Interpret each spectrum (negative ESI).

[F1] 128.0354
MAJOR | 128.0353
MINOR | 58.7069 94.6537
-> Best ion formula, uncertain: C5H6NO3-. This scan alone may not settle the call. Retention time: 1.5 min. Energy setting: 57.

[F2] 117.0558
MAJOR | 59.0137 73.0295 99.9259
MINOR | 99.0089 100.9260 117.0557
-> Best ion formula, uncertain: C5H9O3-. This scan alone may not settle the call. The spectrum may be mixed. Retention time: 1.5 min. Energy setting: 57.

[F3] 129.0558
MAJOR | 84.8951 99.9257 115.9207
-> Best ion formula, uncertain: C6H9O3-. Much of the strong signal is not assigned to this ion. The spectrum may be mixed. Retention time: 1.5 min. Energy setting: 57.

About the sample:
Organism listed for the study: Eggerthella lenta
Acquired on: Thermo Q Exactive HF hybrid Orbitrap
This injection: sample: HR_2243_TP4i_2; time: 56; time point: TP4; arg group: HR; material: Bacterial culture supernatant; strain: 2243
Dataset: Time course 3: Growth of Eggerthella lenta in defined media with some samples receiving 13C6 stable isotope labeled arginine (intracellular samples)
